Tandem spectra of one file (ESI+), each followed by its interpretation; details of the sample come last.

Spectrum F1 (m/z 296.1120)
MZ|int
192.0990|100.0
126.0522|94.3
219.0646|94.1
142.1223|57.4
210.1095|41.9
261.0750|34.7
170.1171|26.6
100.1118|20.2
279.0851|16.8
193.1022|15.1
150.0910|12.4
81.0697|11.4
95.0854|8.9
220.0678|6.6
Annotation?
The ion is C14H18NO6+. RT = 3.5 min

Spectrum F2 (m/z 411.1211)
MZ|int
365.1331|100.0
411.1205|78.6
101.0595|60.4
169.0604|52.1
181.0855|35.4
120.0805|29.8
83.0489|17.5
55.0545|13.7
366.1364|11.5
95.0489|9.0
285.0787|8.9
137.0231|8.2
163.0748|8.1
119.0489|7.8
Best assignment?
Candidate ion formulas, none certain: C18H23N2O7S+ 0.69. If right, neutral C18H22N2O7S, [M+H]+. Under C18H23N2O7S+: fragments: 365.1331 C17H21N2O7+, 285.0787 C13H17O5S+, 181.0855 C10H13O3+, 169.0604 C7H9N2O3+, 163.0748 C10H11O2+, 137.0231 C7H5O3+, 120.0805 C8H10N+, 119.0489 C8H7O+, 101.0595 C5H9O2+, 95.0489 C6H7O+, 83.0489 C5H7O+, 55.0545 C4H7+. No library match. RT = 3.6 min

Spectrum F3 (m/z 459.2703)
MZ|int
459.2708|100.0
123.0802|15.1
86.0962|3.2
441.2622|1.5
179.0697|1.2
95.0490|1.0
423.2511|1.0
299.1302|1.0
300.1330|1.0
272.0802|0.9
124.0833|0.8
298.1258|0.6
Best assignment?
Small ions: 123.0802 C8H11O+, 95.0490 C6H7O+, 86.0962 C5H12N+. Often a marker: 86.0962 (leucine or isoleucine immonium); isomers are possible. No confident formula. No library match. RT = 3.6 min

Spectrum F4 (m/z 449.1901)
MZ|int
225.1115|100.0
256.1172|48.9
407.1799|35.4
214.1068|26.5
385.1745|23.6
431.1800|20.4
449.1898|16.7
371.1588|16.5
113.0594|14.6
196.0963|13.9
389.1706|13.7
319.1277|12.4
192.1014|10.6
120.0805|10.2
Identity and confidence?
C22H29N2O8+; most likely C22H28N2O8 as [M+H]+. No structure assigned. RT = 3.7 min.
Assigned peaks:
113.0594: C6H9O2+
120.0805: C8H10N+
192.1014: C11H14NO2+
196.0963: C10H14NO3+
214.1068: C10H16NO4+
225.1115: C12H17O4+
256.1172: C12H18NO5+
319.1277: C16H19N2O5+
371.1588: C20H23N2O5+
385.1745: C21H25N2O5+
389.1706: C20H25N2O6+
407.1799: C20H27N2O7+
431.1800: C22H27N2O7+
449.1898: C22H29N2O8+ precursor

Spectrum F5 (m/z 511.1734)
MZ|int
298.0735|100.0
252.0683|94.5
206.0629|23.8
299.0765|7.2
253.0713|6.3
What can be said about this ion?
C23H31N2O9S+; most likely C23H30N2O9S as [M+H]+. No structure assigned. A better scan would help confirm this. RT = 3.7 min.
Assigned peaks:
206.0629: C11H12NOS+
252.0683: C12H14NO3S+
298.0735: C13H16NO5S+
Possible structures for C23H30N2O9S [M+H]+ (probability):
CC(=O)NC(CSC1CCCC(C)OC(=O)Cc2cc(O)cc(O)c2C(=O)C1)C(=O)NCC(=O)O (in silico): 0.18
none of these: 0.82

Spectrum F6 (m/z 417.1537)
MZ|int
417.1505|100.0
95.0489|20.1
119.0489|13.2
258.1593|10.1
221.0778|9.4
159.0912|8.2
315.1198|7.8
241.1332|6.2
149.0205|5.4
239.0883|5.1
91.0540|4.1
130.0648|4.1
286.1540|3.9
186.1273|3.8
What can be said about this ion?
Small ions: 159.0912 C10H11N2+, 130.0648 C9H8N+, 95.0489 C6H7O+, 91.0540 C7H7+. Often a marker: 159.0912 (tryptophan immonium), 130.0648 (indole methylene), 91.0540 (benzyl or tropylium); isomers are possible. No confident formula. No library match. RT = 3.7 min

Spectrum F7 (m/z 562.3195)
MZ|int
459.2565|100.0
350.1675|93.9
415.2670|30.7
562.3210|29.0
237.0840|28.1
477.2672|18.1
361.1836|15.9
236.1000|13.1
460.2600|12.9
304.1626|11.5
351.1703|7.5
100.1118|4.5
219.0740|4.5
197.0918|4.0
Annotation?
C26H45N5NaO7+; most likely C26H45N5O7 as [M+Na]+. No structure assigned. RT = 3.8 min.
Assigned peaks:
100.1118: C6H14N+
197.0918: C9H13N2O3+
219.0740: C9H12N2NaO3+
236.1000: C9H15N3NaO3+
237.0840: C9H14N2NaO4+
304.1626: C14H23N3NaO3+
350.1675: C15H25N3NaO5+
361.1836: C16H26N4NaO4+
459.2565: C22H36N4NaO5+
477.2672: C22H38N4NaO6+
562.3210: C26H45N5NaO7+ precursor

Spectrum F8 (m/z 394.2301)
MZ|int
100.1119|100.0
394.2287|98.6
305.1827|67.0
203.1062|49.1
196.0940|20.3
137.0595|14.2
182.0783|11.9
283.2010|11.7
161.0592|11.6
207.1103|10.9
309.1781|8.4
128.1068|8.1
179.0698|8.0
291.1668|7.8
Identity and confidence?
C18H33N3NaO5+; most likely C18H33N3O5 as [M+Na]+. No structure assigned. Likely class: Carboxylic acids and derivatives. A better scan would help confirm this. RT = 3.8 min.
Assigned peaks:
100.1119: C6H14N+
128.1068: C7H14NO+
137.0595: C8H9O2+
161.0592: C10H9O2+
179.0698: C10H11O3+
182.0783: C7H13NNaO3+
196.0940: C8H15NNaO3+
203.1062: C13H15O2+
207.1103: C9H16N2NaO2+
283.2010: C15H27N2O3+
291.1668: C14H24N2NaO3+
305.1827: C15H26N2NaO3+
309.1781: C14H26N2NaO4+
394.2287: C18H33N3NaO5+ precursor

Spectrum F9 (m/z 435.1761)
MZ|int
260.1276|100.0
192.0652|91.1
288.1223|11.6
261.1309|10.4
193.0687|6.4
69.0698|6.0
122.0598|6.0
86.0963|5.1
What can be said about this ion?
Small ions: 122.0598 C7H8NO+, 86.0963 C5H12N+, 69.0698 C5H9+. No confident formula. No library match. RT = 3.8 min

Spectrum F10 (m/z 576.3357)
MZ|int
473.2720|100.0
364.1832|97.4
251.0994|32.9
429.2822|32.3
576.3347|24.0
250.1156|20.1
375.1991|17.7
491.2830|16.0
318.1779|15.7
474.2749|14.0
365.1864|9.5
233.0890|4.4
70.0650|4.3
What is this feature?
C27H47N5NaO7+; most likely C27H47N5O7 as [M+Na]+. No structure assigned. RT = 3.9 min.
Assigned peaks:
70.0650: C4H8N+
233.0890: C10H14N2NaO3+
250.1156: C10H17N3NaO3+
251.0994: C10H16N2NaO4+
318.1779: C15H25N3NaO3+
364.1832: C16H27N3NaO5+
375.1991: C17H28N4NaO4+
473.2720: C23H38N4NaO5+
491.2830: C23H40N4NaO6+
576.3347: C27H47N5NaO7+ precursor

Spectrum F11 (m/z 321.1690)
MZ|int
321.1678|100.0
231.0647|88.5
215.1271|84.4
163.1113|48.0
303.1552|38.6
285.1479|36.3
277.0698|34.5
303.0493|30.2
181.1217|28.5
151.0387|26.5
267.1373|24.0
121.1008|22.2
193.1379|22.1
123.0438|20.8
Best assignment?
C18H25O5+; most likely C18H24O5 as [M+H]+. No structure assigned. RT = 3.9 min.
Assigned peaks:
123.0438: C7H7O2+
151.0387: C8H7O3+
163.1113: C11H15O+
181.1217: C11H17O2+
215.1271: C11H19O4+
267.1373: C18H19O2+
285.1479: C18H21O3+
321.1678: C18H25O5+ precursor

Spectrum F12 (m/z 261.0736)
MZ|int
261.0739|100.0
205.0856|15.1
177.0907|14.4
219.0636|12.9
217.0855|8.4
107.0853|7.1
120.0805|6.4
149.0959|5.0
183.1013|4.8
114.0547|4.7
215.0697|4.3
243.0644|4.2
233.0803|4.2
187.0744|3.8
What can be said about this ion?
Precursor loses C2H2O to 219.0636, C2H2O3 to 187.0744. Small ions: 149.0959 C10H13O+, 114.0547 C5H8NO2+, 107.0853 C8H11+. No confident formula. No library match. RT = 3.9 min

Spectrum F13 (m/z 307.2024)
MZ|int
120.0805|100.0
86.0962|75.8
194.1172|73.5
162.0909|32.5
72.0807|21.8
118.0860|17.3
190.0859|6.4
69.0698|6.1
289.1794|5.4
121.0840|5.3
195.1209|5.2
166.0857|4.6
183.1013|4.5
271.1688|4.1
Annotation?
Small ions: 120.0805 C8H10N+, 118.0860 C5H12NO2+, 86.0962 C5H12N+, 72.0807 C4H10N+, 69.0698 C5H9+. Often a marker: 120.0805 (phenylalanine immonium), 86.0962 (leucine or isoleucine immonium); isomers are possible. No confident formula. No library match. RT = 3.9 min

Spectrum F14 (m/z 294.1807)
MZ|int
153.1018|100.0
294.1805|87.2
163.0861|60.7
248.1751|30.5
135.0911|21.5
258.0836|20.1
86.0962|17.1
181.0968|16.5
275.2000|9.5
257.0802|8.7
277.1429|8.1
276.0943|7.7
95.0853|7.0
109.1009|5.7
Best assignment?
C15H24N3O3+; most likely C15H23N3O3 as [M+H]+. No structure assigned. RT = 4.0 min.
Assigned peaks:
86.0962: C5H12N+
95.0853: C7H11+
109.1009: C8H13+
135.0911: C8H11N2+
153.1018: C8H13N2O+
163.0861: C9H11N2O+
181.0968: C9H13N2O2+
248.1751: C14H22N3O+
294.1805: C15H24N3O3+ precursor

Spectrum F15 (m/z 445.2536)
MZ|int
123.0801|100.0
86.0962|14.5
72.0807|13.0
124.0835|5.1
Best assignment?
Candidate ion formulas, none certain: C21H37N2O8+ 0.81; C22H41N2O3S2+ 0.11. If right, neutral C21H36N2O8, [M+H]+. Under C21H37N2O8+: fragments: 123.0801 C8H11O+, 86.0962 C5H12N+, 72.0807 C4H10N+. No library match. RT = 4.0 min

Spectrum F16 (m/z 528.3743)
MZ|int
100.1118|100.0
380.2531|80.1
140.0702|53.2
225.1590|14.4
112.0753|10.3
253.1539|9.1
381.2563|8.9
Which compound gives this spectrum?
Ion formula probably C26H50N5O6+. RT = 4.0 min.
Assigned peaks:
100.1118: C6H14N+
112.0753: C6H10NO+
140.0702: C7H10NO2+
225.1590: C12H21N2O2+
253.1539: C13H21N2O3+
380.2531: C20H34N3O4+

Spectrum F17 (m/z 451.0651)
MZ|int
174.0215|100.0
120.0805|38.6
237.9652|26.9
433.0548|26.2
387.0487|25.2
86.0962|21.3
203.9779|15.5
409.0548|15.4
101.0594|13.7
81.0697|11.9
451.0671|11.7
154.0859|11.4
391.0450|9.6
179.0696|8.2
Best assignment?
Precursor loses H2O to 433.0548, C2H2O to 409.0548, CH2O2 + H2O to 387.0487. Small ions: 154.0859 C8H12NO2+, 120.0805 C8H10N+, 101.0594 C5H9O2+, 86.0962 C5H12N+, 81.0697 C6H9+. Often a marker: 120.0805 (phenylalanine immonium), 86.0962 (leucine or isoleucine immonium); isomers are possible. No confident formula. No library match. RT = 4.0 min

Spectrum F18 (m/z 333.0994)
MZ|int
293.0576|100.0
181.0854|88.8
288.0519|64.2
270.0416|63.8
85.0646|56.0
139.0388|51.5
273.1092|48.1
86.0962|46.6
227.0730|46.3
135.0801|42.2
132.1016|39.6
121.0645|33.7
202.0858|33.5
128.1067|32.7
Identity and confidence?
Probably not a sample metabolite as such: calcium adduct ion, CaC17H20NO2Na+. RT = 4.1 min

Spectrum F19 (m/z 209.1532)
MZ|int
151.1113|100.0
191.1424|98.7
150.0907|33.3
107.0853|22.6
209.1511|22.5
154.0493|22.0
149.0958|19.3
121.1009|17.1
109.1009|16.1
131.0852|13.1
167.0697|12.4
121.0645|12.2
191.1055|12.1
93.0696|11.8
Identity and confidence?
C13H21O2+; most likely C13H20O2 as [M+H]+. No structure assigned. RT = 4.1 min.
Assigned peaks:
93.0696: C7H9+
107.0853: C8H11+
109.1009: C8H13+
121.0645: C8H9O+
131.0852: C10H11+
149.0958: C10H13O+
151.1113: C10H15O+
191.1424: C13H19O+
209.1511: C13H21O2+ precursor
Possible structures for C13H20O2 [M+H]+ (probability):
CC(=O)C=CC12OC1(C)CCCC2(C)C: 0.11
3,3,5-trimethyl-4-[(E)-3-oxobut-1-enyl]cyclohexan-1-one, CC(=O)C=CC1C(C)CC(=O)CC1(C)C: 0.06
none of these: 0.83

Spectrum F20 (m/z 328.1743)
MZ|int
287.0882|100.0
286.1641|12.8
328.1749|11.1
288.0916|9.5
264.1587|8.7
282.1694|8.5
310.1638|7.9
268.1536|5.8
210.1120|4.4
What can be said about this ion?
Ion formula probably C16H26NO6+. Much of the strong signal is not assigned to this ion. RT = 4.2 min

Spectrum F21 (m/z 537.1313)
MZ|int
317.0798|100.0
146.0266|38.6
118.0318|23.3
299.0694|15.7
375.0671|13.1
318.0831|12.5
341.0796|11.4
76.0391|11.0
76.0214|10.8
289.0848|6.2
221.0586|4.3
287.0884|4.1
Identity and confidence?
Ion formula probably C27H25N2O8S+. RT = 4.2 min.
Assigned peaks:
76.0214: C2H6NS+
76.0391: C2H6NO2+
118.0318: C4H8NOS+
146.0266: C5H8NO2S+
287.0884: C20H15S+
375.0671: C22H15O4S+

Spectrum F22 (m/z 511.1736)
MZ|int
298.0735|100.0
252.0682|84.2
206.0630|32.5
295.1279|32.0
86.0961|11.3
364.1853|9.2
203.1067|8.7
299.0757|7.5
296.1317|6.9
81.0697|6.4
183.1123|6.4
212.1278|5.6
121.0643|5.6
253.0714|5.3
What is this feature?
Small ions: 121.0643 C8H9O+, 86.0961 C5H12N+, 81.0697 C6H9+. Candidate ion formulas, none certain: C23H31N2O9S+ 0.20. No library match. RT = 4.2 min

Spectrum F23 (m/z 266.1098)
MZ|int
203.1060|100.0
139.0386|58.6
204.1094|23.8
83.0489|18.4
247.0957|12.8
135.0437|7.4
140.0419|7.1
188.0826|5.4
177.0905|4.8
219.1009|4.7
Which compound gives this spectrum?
C14H17O5+; most likely C14H16O5 as [M+H]+. No structure assigned. What was isolated is the M+1 isotope of that ion. RT = 4.3 min

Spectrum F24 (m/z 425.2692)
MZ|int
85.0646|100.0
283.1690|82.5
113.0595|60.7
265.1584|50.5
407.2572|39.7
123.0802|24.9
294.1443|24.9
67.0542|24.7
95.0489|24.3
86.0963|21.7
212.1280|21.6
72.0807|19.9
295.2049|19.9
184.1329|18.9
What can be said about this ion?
Small ions: 123.0802 C8H11O+, 113.0595 C6H9O2+, 95.0489 C6H7O+, 86.0963 C5H12N+, 85.0646 C5H9O+, 72.0807 C4H10N+, 67.0542 C5H7+. Often a marker: 86.0963 (leucine or isoleucine immonium); isomers are possible. No confident formula. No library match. RT = 4.3 min

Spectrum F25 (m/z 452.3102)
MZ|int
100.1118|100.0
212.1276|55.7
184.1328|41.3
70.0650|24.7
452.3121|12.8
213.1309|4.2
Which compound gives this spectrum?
C24H42N3O5+; most likely C24H41N3O5 as [M+H]+. No structure assigned. RT = 4.3 min.
Assigned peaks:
70.0650: C4H8N+
100.1118: C6H14N+
184.1328: C10H18NO2+
212.1276: C11H18NO3+
452.3121: C24H42N3O5+ precursor

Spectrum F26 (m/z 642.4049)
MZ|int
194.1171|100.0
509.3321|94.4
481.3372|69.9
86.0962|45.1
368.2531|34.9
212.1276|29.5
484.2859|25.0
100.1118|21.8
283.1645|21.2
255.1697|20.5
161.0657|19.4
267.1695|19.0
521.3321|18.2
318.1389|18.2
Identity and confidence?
C31H56N5O9+; most likely C31H55N5O9 as [M+H]+. No structure assigned. A better scan would help confirm this. RT = 4.3 min.
Assigned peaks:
86.0962: C5H12N+
100.1118: C6H14N+
161.0657: C4H9N4O3+
194.1171: C11H16NO2+
212.1276: C11H18NO3+
255.1697: C13H23N2O3+
267.1695: C14H23N2O3+
283.1645: C14H23N2O4+
318.1389: C11H20N5O6+
368.2531: C19H34N3O4+
509.3321: C26H45N4O6+
521.3321: C27H45N4O6+

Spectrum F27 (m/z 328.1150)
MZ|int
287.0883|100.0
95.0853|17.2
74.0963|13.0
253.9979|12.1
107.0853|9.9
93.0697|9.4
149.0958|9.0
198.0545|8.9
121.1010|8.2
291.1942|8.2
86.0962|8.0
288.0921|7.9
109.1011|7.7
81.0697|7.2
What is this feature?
Small ions: 149.0958 C10H13O+, 109.1011 C8H13+, 107.0853 C8H11+, 95.0853 C7H11+, 93.0697 C7H9+, 86.0962 C5H12N+, 81.0697 C6H9+, 74.0963 C4H12N+. Candidate ion formulas, none certain: C11H23NO8P+ 0.16. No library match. RT = 4.3 min

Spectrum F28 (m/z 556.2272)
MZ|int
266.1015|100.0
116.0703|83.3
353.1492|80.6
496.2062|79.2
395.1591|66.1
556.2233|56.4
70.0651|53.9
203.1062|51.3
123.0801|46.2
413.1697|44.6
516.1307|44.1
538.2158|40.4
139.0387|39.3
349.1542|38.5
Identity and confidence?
Precursor loses H2O to 538.2158, C2H4O2 to 496.2062, C8H13NO5 to 353.1492. Small ions: 139.0387 C7H7O3+, 123.0801 C8H11O+, 116.0703 C5H10NO2+, 70.0651 C4H8N+. Often a marker: 70.0651 (proline immonium); isomers are possible. Candidate ion formulas, none certain: C28H34N3O9+ 0.49. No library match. RT = 4.3 min

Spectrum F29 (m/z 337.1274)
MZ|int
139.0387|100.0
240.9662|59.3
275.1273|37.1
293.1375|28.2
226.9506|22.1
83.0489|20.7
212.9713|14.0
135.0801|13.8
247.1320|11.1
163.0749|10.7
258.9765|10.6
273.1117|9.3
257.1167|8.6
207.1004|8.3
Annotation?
C17H21O7+; most likely C17H20O7 as [M+H]+. No structure assigned. RT = 4.4 min.
Assigned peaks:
83.0489: C5H7O+
135.0801: C9H11O+
139.0387: C7H7O3+
163.0749: C10H11O2+
207.1004: C12H15O3+
247.1320: C15H19O3+
257.1167: C16H17O3+
273.1117: C16H17O4+
275.1273: C16H19O4+
293.1375: C16H21O5+

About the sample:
Sample origin: Alternaria
Acquired on: Q Exactive
Method: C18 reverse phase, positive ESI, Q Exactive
Time: 3 weeks
Extract: ethyl acetate
Material: fungal culture extract
Dataset: Chemical and Genetic Fungal Diversity
Tags: LCMS, ALTERNARIA
